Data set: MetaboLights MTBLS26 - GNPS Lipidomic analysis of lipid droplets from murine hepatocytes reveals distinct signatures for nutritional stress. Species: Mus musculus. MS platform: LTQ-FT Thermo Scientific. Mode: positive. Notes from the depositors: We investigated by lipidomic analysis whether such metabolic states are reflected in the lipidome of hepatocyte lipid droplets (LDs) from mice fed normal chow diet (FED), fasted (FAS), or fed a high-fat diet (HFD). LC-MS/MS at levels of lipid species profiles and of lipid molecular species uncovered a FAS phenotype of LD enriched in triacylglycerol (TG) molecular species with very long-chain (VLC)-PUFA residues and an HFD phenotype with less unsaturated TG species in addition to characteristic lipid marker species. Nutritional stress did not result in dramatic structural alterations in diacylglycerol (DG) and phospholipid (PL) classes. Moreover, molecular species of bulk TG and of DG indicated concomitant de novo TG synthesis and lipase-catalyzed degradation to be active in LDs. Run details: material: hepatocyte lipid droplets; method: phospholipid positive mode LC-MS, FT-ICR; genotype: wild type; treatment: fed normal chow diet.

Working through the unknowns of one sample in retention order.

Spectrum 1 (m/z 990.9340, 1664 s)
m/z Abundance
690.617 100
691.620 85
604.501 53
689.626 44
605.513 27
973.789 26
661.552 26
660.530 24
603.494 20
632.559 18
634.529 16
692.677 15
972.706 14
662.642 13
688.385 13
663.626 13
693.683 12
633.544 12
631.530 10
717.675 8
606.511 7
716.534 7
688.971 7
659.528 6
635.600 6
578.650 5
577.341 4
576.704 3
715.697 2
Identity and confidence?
Tentative composition C63H124NO6+.

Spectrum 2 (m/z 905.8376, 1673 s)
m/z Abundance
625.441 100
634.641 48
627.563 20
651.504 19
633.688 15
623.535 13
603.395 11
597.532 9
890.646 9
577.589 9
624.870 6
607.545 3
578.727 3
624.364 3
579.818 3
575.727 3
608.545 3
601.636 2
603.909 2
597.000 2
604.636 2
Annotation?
Tentative composition C57H110NO6+. What was isolated is the M+1 isotope of that ion.

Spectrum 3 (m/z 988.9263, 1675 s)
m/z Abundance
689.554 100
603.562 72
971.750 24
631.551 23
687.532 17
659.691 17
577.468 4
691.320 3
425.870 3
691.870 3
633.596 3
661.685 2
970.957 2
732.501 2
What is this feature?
Tentative composition C63H122NO6+. Much of the strong signal is not assigned to this ion.

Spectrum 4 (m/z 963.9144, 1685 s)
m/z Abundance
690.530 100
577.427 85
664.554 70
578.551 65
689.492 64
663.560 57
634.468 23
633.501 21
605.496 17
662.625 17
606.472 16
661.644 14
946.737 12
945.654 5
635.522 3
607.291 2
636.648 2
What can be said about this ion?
Tentative composition C61H120NO6+. What was isolated is the M+1 isotope of that ion.

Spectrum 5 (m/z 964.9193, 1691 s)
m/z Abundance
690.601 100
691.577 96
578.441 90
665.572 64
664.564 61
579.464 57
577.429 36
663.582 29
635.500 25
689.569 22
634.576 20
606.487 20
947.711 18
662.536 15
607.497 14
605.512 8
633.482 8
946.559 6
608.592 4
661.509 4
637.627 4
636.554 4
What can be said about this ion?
Tentative composition C61H120NO6+. What was isolated is the M+2 isotope of that ion.

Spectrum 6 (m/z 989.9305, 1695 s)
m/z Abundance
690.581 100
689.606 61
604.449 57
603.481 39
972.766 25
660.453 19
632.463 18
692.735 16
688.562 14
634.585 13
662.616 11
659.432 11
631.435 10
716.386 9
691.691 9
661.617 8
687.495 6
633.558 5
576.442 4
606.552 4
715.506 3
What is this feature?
Tentative composition C63H122NO6+.

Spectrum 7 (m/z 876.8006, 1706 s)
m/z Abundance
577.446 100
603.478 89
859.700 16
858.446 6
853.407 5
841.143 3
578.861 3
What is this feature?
Tentative composition C55H106NO6+. Much of the strong signal is not assigned to this ion.

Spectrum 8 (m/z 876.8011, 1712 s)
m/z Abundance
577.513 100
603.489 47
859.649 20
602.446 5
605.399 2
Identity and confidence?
Tentative composition C55H106NO6+. Much of the strong signal is not assigned to this ion.

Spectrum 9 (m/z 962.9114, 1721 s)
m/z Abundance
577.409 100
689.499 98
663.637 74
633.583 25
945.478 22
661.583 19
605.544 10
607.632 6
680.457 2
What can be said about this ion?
Tentative composition C61H120NO6+. Much of the strong signal is not assigned to this ion.

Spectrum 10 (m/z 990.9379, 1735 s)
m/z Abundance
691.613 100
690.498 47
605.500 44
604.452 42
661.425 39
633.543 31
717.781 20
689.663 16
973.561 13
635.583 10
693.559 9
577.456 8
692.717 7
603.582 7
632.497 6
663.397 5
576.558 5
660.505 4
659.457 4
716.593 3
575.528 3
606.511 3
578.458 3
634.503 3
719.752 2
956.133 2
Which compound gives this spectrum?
Tentative composition C63H124NO6+. A better scan would help confirm this. Much of the strong signal is not assigned to this ion.

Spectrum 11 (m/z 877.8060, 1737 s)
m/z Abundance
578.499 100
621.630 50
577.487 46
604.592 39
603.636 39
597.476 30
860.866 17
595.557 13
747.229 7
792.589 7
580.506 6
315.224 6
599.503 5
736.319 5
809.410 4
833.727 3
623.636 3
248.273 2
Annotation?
Tentative composition C55H106NO6+. What was isolated is the M+1 isotope of that ion.

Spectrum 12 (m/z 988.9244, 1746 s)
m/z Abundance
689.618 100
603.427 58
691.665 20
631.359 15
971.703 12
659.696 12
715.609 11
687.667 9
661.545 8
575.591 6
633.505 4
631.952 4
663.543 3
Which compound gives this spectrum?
Tentative composition C63H122NO6+. Much of the strong signal is not assigned to this ion.

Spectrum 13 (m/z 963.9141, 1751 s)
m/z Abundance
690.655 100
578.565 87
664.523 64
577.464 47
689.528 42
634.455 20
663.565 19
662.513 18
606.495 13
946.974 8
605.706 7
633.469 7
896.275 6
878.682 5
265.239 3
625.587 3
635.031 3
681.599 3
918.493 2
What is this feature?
Tentative composition C61H120NO6+. What was isolated is the M+1 isotope of that ion.

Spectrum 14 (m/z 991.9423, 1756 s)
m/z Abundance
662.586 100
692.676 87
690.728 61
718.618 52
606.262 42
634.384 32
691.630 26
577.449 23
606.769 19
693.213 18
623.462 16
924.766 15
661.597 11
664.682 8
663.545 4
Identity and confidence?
Tentative composition C63H124NO6+. What was isolated is the M+1 isotope of that ion.

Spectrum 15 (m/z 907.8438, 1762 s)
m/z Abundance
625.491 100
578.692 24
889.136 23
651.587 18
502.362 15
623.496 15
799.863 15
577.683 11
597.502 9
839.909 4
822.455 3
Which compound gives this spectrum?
Tentative composition C57H112NO6+. What was isolated is the M+1 isotope of that ion.

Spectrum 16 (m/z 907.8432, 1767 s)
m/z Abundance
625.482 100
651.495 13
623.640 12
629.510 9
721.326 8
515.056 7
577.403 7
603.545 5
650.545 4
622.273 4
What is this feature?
Tentative composition C57H112NO6+. What was isolated is the M+1 isotope of that ion.
